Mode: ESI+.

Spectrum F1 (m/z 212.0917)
120.044/7 [C7H6NO+ (C3H8O3 lost)]
120.081/46 [C8H10N+ (C2H4O4 lost)]
130.065/7 [C9H8N+ (CH6O4 lost)]
133.052/8
135.031/11
148.039/8 [C8H6NO2+ (C2H8O2 lost)]
148.075/56 [C9H10NO+ (CH2O2 + H2O lost)]
176.070/100 [C10H10NO2+ (2 H2O lost)]
177.073/15
194.081/12 [C10H12NO3+ (H2O lost)]
Tentatively CC(O)CNc1c(O)cccc1C(=O)O or a related isomer (C10H13NO4, [M+H]+). Likely class: Benzene and substituted derivatives. RT = 33 s.
Ranked candidates for C10H13NO4 [M+H]+: CC(O)CNc1cc(C(=O)O)ccc1O: 17%; CC(O)CNc1c(O)cccc1C(=O)O: 10%; CC(O)CNc1ccc(O)c(C(=O)O)c1 (in silico): 7%; none of these: 66%

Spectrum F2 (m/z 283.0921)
108.045/21 [C6H6NO+]
130.050/22 [C5H8NO3+]
136.038/100 [C7H6NO2+]
137.041/9
154.049/47 [C7H8NO3+]
201.065/9 [C11H9N2O2+ (CH6O4 lost)]
220.060/10 [C11H10NO4+ (CH5NO2 lost)]
248.054/46 [C12H10NO5+ (H2O + NH3 lost)]
249.057/9
266.064/16 [C12H12NO6+ (NH3 lost)]
Tentatively NC(CCC(=O)Nc1ccc(O)c(C(=O)O)c1)C(=O)O (C12H14N2O6, [M+H]+). Likely class: Carboxylic acids and derivatives. RT = 37 s.
Ranked candidates for C12H14N2O6 [M+H]+: NC(CCC(=O)Nc1ccc(O)c(C(=O)O)c1)C(=O)O: 54%; Nc1ccc(O)c(C(=O)O)c1C(=O)CCC(N)C(=O)O: 4%; none of these: 42%

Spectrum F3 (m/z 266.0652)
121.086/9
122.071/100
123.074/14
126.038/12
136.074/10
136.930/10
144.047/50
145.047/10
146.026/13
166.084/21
Ion formula C12H12NO6+; adduct and structure open. This ion alone may not settle the call. Some main peaks are unassigned, so the spectrum may be mixed. RT = 38 s

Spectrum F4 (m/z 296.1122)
108.043/19 [C6H6NO+]
136.038/38 [C7H6NO2+]
154.051/22
186.091/25 [C12H12NO+]
214.087/38 [C13H12NO2+ (CH6O4 lost)]
242.077/28
260.091/100 [C14H14NO4+ (2 H2O lost)]
261.092/19
278.100/19 [C14H16NO5+ (H2O lost)]
296.116/21
Likely formula C14H17NO6 ([M+H]+, ion C14H18NO6+). RT = 41 s

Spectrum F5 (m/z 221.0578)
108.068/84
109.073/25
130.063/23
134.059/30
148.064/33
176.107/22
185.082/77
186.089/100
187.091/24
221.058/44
Best ion formula, uncertain: C10H10ClN4+. A better scan would help confirm this. RT = 42 s

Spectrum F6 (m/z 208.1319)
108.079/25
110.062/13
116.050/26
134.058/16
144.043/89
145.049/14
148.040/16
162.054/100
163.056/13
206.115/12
Best ion formula, uncertain: C12H18NO2+. A better scan would help confirm this. Some main peaks are unassigned, so the spectrum may be mixed. RT = 43 s

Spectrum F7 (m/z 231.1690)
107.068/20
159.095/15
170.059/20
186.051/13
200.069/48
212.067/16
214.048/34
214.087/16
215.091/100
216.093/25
Best ion formula, uncertain: C11H23N2O3+. A better scan would help confirm this. Some main peaks are unassigned, so the spectrum may be mixed. RT = 46 s

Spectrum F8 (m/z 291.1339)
120.080/26 [C8H10N+]
134.057/34
136.077/52 [C8H10NO+]
164.073/30
172.087/27
228.101/28 [C14H14NO2+ (CH5NO2 lost)]
273.120/100 [C15H17N2O3+ (H2O lost)]
274.106/40 [C15H16NO4+ (NH3 lost)]
289.172/95
291.133/38 [C15H19N2O4+ (precursor)]
Best ion formula, uncertain: C15H19N2O4+. RT = 51 s

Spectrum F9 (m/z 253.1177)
100.075/6 [C5H10NO+]
108.044/10 [C6H6NO+]
134.023/18 [C7H4NO2+]
136.039/37 [C7H6NO2+]
152.033/10 [C7H6NO3+]
162.020/4
217.095/4
218.080/100 [C12H12NO3+ (H2O + NH3 lost)]
219.083/18
236.091/24 [C12H14NO4+ (NH3 lost)]
Tentatively 5-(5-aminopentanoylamino)-2-hydroxybenzoic acid, NCCCCC(=O)Nc1ccc(O)c(C(=O)O)c1 (C12H16N2O4, [M+H]+). Likely class: Benzene and substituted derivatives. RT = 52 s.
Ranked candidates for C12H16N2O4 [M+H]+: 5-(5-aminopentanoylamino)-2-hydroxybenzoic acid, NCCCCC(=O)Nc1ccc(O)c(C(=O)O)c1: 51%; 5-(4-aminopentanoylamino)-2-hydroxybenzoic acid, CC(N)CCC(=O)Nc1ccc(O)c(C(=O)O)c1: 4%; none of these: 45%

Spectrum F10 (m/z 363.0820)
108.044/28 [C6H6NO+]
136.038/100 [C7H6NO2+]
146.022/76
147.027/24
164.033/53 [C8H6NO3+]
281.056/18 [C15H9N2O4+ (CH6O4 lost)]
309.050/20 [C16H9N2O5+ (3 H2O lost)]
327.059/74 [C16H11N2O6+ (2 H2O lost)]
328.066/28
345.072/67 [C16H13N2O7+ (H2O lost)]
Best ion formula, uncertain: C16H15N2O8+. RT = 52 s

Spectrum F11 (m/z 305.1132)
110.059/12 [C6H8NO+]
124.075/11 [C7H10NO+]
134.060/100 [C8H8NO+]
135.063/21
145.095/12
152.070/87 [C8H10NO2+]
153.073/7
159.114/14
186.092/12 [C12H12NO+]
223.054/8
Best ion formula, uncertain: C15H17N2O5+. RT = 53 s

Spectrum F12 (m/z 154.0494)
108.044/100 [C6H6NO+ (CH2O2 lost)]
109.048/12
110.061/8 [C6H8NO+ (CO2 lost)]
122.066/4
136.039/47 [C7H6NO2+ (H2O lost)]
136.066/6
137.038/6
138.050/4
152.068/5
154.049/6 [C7H8NO3+ (precursor)]
Likely formula C7H7NO3 ([M+H]+, ion C7H8NO3+). A better scan would help confirm this. RT = 57 s.
Ranked candidates for C7H7NO3 [M+H]+: 5-Aminosalicylic acid, Nc1ccc(O)c(C(=O)O)c1: 18%; O=C1C=CC(CO)=CC1=NO: 5%; 3-Hydroxyanthranilic acid, Nc1c(O)cccc1C(=O)O: 4%; 2-Amino-5-hydroxybenzoic acid, Nc1ccc(O)cc1C(=O)O: 3%; none of these: 70%

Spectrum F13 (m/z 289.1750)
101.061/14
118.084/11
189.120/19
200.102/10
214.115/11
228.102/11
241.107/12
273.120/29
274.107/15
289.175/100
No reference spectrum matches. No formula scored well. RT = 59 s

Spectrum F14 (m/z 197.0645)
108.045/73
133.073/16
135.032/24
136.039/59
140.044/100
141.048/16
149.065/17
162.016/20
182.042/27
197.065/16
Best ion formula, uncertain: C9H10NO4+. The selected precursor is its M+1 isotope peak. RT = 60 s

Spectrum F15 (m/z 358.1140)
96.044/18 [C5H6NO+]
126.056/15 [C6H8NO2+]
129.104/13
136.073/15
138.055/100 [C7H8NO2+]
144.066/38 [C6H10NO3+]
186.077/15
190.053/13
261.087/14
323.062/21
Best ion formula, uncertain: C15H20NO9+. RT = 61 s

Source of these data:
Organism or sample type: Homo sapiens
Acquired on: maXis
Study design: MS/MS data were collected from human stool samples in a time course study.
Material: stool
Method: maXis instrument, MS/MS
Title: Human Stool Study from Human Stool
Keywords: Human, Time Course, Stool
